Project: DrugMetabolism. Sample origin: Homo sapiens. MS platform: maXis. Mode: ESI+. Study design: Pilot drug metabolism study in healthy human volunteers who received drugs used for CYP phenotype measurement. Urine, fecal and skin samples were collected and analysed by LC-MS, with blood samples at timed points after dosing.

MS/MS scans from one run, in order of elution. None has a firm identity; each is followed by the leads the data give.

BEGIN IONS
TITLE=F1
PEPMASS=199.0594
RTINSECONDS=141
79.050 4
95.044 29
96.051 5
99.042 5 C5H7O2+
99.081 4 C6H11O+
121.062 8
121.111 4
123.037 9
123.078 5
125.020 7
135.084 5
137.057 5
138.067 4
139.072 8
140.045 100
141.096 4
146.964 4
152.039 4
153.110 4
155.069 57 C8H11O3+
160.990 4
161.068 6
163.070 13
167.030 9
168.054 6
173.078 30
177.083 4
179.063 5
180.075 6
181.049 13 C9H9O4+
181.084 33
181.124 8
182.083 4
188.026 4
189.947 6
199.059 49 precursor
END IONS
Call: [M+H]+ of C9H10O5; a weak lead is Syringic acid, COc1cc(C(=O)O)cc(OC)c1O or something close to it. Likely class: Benzene and substituted derivatives.
Structure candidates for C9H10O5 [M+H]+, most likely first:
Syringic acid, COc1cc(C(=O)O)cc(OC)c1O, p=32%
3-Hydroxy-4,5-dimethoxybenzoic acid, COc1cc(C(=O)O)cc(O)c1OC, p=20%
other, p=48%

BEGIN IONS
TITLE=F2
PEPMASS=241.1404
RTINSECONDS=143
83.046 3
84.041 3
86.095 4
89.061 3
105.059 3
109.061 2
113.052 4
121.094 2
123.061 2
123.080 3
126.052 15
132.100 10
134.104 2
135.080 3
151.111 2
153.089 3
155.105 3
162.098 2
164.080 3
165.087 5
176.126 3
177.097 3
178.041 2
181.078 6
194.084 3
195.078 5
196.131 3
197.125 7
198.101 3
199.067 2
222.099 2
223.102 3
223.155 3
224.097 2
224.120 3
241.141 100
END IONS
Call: Low-mass fragments fit 86.095 C5H12N+. No confident formula. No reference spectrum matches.

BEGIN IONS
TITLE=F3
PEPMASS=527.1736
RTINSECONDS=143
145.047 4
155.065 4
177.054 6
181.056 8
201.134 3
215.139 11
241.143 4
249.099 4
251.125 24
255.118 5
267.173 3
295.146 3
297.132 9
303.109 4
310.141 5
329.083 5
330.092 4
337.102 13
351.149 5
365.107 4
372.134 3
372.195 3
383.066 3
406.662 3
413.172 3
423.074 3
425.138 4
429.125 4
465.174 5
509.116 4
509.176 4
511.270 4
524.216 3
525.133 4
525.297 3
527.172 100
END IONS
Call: Ion formula probably C24H31O13+. This scan alone may not settle the call.

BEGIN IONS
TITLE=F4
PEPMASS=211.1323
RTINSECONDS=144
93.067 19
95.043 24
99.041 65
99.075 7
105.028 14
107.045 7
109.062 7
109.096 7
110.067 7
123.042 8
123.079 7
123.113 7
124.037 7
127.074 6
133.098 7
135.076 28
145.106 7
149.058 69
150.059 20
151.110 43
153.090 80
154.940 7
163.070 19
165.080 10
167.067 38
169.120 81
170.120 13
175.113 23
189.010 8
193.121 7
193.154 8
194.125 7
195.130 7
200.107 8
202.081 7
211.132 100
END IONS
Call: Ion formula probably C12H19O3+.

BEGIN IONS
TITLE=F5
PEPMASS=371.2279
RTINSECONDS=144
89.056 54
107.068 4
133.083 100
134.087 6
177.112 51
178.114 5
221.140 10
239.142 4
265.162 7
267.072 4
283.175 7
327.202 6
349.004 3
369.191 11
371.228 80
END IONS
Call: The ion is C16H35O9+. This scan alone may not settle the call. Much of the strong signal is not assigned to this ion.

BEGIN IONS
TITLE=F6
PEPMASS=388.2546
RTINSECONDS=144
85.060 3
89.055 17
95.082 8
113.056 6
119.082 5
123.077 10
133.082 21
135.115 10 C10H15+
149.095 18 C10H13O+
161.133 8 C12H17+
163.109 13
165.126 4
177.109 19
179.146 4
189.126 8 C13H17O+
207.138 100 C13H19O2+
208.143 10
209.154 4
221.139 3
225.149 6 C13H21O3+
327.208 4
371.228 70 C16H35O9+
372.230 15
388.254 15 precursor
END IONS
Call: [M+NH4]+ of C16H34O9, probably Octaethylene glycol, OCCOCCOCCOCCOCCOCCOCCOCCO. Likely class: Organooxygen compounds.
Structure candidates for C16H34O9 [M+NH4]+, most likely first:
Octaethylene glycol, OCCOCCOCCOCCOCCOCCOCCOCCO, p=82%
other, p=18%

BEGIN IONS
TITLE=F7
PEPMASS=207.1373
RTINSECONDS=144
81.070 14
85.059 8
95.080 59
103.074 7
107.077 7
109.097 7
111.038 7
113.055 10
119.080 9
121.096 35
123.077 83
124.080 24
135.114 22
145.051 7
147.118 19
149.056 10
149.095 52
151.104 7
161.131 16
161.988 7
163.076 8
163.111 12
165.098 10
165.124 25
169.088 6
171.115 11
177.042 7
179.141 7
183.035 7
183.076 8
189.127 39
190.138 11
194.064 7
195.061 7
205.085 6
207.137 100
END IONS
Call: The ion is C13H19O2+.

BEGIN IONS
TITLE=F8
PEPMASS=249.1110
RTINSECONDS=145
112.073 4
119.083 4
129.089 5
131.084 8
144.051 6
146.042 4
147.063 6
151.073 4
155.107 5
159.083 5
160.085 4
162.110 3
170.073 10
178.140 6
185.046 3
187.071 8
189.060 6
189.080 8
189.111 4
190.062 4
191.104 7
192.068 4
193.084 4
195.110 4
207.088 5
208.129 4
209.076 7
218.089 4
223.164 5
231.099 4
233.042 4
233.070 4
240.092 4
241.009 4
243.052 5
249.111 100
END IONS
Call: Ion formula probably C14H17O4+. This scan alone may not settle the call.

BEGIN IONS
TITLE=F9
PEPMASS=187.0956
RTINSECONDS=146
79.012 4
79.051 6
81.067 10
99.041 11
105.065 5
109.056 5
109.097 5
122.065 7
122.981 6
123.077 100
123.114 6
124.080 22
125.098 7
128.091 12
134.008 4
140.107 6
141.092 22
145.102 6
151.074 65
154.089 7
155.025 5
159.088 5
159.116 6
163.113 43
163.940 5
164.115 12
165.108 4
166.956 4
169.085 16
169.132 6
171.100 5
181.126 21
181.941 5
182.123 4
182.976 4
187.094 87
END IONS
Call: Ion formula probably C9H15O4+. Much of the strong signal is not assigned to this ion.

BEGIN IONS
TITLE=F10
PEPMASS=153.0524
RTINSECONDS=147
79.050 3
93.029 15
93.066 7
95.083 3
107.087 6
109.098 3
110.031 4
111.040 21 C4H8NaO2+
125.058 48 C5H10NaO2+
125.091 3
126.058 6
130.044 4
131.055 4
131.971 3
135.081 5
139.049 4
149.044 5
150.125 4
151.033 4
153.052 100 precursor
END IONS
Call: Ion formula probably C6H10NaO3+. This scan alone may not settle the call.

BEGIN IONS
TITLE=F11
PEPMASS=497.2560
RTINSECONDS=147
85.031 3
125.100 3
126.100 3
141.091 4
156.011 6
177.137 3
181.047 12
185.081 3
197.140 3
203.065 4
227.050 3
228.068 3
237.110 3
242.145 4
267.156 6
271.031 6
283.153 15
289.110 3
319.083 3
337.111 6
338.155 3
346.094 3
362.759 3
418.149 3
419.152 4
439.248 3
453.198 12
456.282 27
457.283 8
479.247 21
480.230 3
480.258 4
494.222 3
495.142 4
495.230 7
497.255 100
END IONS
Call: Neutral losses: NH3 to 480.230, H2O to 479.247. No confident formula. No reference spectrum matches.

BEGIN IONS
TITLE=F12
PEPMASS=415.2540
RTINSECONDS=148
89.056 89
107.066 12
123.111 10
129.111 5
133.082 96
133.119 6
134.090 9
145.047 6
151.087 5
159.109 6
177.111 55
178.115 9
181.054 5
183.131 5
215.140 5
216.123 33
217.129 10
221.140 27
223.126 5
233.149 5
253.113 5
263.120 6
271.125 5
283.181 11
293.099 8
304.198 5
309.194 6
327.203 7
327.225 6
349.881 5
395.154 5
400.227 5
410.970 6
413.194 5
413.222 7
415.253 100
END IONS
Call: The ion is C18H39O10+. Much of the strong signal is not assigned to this ion.

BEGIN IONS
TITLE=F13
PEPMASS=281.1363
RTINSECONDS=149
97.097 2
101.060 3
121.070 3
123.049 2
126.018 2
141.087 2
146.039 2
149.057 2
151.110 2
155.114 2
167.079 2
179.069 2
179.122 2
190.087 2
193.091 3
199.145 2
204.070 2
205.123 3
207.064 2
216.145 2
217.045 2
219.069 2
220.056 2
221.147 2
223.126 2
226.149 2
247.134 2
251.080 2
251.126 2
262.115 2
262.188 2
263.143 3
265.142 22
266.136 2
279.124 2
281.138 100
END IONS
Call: Ion formula probably C15H21O5+. This scan alone may not settle the call.

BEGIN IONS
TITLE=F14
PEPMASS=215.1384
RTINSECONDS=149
109.098 3
137.093 10 C4H13N2O3+
154.121 66 C9H16NO+
155.105 18 C9H15O2+
172.132 73 C9H18NO2+
173.135 4
180.104 2
197.128 15 C10H17N2O2+
215.139 100 precursor
END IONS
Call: [M+H]+ of C10H18N2O3; a weak lead is Dethiobiotin, CC1NC(=O)NC1CCCCCC(=O)O or something close to it.
Structure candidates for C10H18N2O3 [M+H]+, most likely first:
Dethiobiotin, CC1NC(=O)NC1CCCCCC(=O)O, p=39%
2-[1-[(carbamoylamino)methyl]cyclohexyl]acetic acid, NC(=O)NCC1(CC(=O)O)CCCCC1, p=16%
other, p=45%

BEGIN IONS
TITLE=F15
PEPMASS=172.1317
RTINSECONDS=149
79.047 3
83.079 4
95.045 3
109.097 7
111.075 3
119.083 4
133.029 4
137.088 3
150.010 6
154.089 3
154.120 89 C9H16NO+
155.127 4
160.027 3
162.004 3
165.993 3
172.131 100 precursor
END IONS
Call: Likely formula C9H17NO2 ([M+H]+, ion C9H18NO2+). This scan alone may not settle the call.
Structure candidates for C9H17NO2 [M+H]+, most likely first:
gabapentin, NCC1(CC(=O)O)CCCCC1, p=35%
other, p=65%
